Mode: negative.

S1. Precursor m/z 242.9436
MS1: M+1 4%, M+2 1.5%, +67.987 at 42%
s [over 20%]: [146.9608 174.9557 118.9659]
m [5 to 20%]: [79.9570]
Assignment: Likely inorganic or metal-containing ion. This scan alone may not settle the call. (p = 0.78). It comes off at 487 s. Collision energy 35.

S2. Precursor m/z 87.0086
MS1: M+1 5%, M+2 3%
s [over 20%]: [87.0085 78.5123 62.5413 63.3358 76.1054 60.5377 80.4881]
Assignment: Composition C3H3O3-; not identified further. May be an in-source fragment. Some main peaks are unassigned, so the spectrum may be mixed. It comes off at 488 s. Collision energy 35.

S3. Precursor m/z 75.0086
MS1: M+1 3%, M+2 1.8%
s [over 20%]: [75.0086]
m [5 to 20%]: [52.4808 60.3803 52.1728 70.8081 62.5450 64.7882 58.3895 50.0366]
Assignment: Composition C2H3O3-; not identified further. May be an in-source fragment. It comes off at 489 s. Collision energy 35.

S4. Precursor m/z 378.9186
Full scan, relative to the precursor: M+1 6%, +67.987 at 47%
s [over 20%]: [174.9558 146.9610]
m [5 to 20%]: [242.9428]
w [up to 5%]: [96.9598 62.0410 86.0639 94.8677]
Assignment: Likely inorganic or metal-containing ion. (p = 0.80). It comes off at 489 s. Collision energy 35.

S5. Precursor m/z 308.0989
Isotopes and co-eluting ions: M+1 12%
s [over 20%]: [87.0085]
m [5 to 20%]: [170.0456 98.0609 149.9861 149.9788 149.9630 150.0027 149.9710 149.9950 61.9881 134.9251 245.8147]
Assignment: Tentatively N-acetylneuraminate, CC(=O)NC1C(O)CC(O)(C(=O)O)OC1C(O)C(O)CO (C11H19NO9, [M-H]-). Likely class: Organooxygen compounds. (p = 0.67). It comes off at 489 s. Collision energy 35.
Possible structures for C11H19NO9 [M-H]- (probability): N-acetylneuraminate, CC(=O)NC1C(O)CC(O)(C(=O)O)OC1C(O)C(O)CO 0.67; Aceneuramic acid, CC(=O)NC(C(O)CC(=O)C(=O)O)C(O)C(O)C(O)CO 0.06; other 0.27

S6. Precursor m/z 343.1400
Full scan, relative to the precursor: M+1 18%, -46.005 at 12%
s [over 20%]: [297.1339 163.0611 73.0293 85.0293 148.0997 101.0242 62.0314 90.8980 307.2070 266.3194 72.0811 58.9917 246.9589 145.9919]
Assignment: Ion formula probably C16H23O8-. Some main peaks are unassigned, so the spectrum may be mixed. It comes off at 491 s. Collision energy 35.

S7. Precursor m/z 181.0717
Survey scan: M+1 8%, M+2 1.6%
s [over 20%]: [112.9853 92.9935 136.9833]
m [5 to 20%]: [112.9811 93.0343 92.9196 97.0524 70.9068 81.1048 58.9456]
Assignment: Ion formula probably C6H13O6-. This scan alone may not settle the call. Some main peaks are unassigned, so the spectrum may be mixed. It comes off at 492 s. Collision energy 35.

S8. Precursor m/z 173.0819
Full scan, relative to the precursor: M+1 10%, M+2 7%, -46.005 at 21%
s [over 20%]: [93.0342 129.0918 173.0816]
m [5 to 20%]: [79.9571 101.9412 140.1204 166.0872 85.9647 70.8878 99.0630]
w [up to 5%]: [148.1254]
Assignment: Composition C8H13O4-; not identified further. This scan alone may not settle the call. (p = 0.98). It comes off at 492 s. Collision energy 35.

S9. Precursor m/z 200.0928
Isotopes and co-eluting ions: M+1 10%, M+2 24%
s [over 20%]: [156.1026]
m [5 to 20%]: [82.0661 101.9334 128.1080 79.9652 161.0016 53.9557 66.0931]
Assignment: Likely formula C9H15NO4 ([M-H]-, ion C9H14NO4-). (p = 0.83). It comes off at 492 s. Collision energy 35.

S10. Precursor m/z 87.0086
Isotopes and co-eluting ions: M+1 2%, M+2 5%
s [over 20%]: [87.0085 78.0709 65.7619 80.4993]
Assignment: Ion formula probably C3H3O3-. May be an in-source fragment. Some main peaks are unassigned, so the spectrum may be mixed. It comes off at 494 s. Collision energy 35.

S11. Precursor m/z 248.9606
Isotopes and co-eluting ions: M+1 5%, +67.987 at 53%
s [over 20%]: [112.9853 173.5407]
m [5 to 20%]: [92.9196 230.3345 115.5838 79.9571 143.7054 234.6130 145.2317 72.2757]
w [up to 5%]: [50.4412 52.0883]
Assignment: Likely inorganic or metal-containing ion. This scan alone may not settle the call. (p = 0.78). It comes off at 494 s. Collision energy 35.

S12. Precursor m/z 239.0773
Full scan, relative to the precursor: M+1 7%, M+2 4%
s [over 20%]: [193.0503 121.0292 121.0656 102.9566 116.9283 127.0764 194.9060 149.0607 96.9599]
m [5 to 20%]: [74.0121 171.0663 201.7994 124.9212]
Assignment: Ion formula probably C8H15O8-. This scan alone may not settle the call. Some main peaks are unassigned, so the spectrum may be mixed. It comes off at 496 s. Collision energy 35.

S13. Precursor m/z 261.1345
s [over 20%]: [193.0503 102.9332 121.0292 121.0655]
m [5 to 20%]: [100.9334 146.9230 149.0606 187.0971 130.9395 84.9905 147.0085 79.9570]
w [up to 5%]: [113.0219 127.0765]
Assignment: Ion formula probably C12H21O6-. Some main peaks are unassigned, so the spectrum may be mixed. The spectrum may be mixed. It comes off at 496 s. Collision energy 35.

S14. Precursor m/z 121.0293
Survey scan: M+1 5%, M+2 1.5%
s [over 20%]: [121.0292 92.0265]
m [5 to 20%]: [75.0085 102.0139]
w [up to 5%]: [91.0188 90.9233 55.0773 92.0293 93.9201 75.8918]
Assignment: Composition C7H5O2-; not identified further. This scan alone may not settle the call. It comes off at 498 s. Collision energy 35.

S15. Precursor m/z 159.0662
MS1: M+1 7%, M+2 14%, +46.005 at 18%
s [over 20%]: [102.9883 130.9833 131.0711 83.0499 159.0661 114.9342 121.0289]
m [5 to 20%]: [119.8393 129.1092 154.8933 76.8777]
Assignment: Ion formula probably C7H11O4-. This scan alone may not settle the call. Some main peaks are unassigned, so the spectrum may be mixed. It comes off at 499 s. Collision energy 35.

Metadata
Organism: Homo sapiens
Mass spectrometer: Thermo Fusion Tribrid Orbitrap
Study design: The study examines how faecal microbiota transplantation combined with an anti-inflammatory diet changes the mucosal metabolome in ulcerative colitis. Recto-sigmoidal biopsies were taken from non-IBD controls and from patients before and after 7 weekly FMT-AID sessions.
Treatment: before FMT-AID
Material: colon biopsy
Clinical group: ulcerative colitis
Sample: sample source: Biopsy; chromatography: Reversed phase; ACQUITY UPLC CSH C18 (100 x 1 mm, 1.7 um)
Study: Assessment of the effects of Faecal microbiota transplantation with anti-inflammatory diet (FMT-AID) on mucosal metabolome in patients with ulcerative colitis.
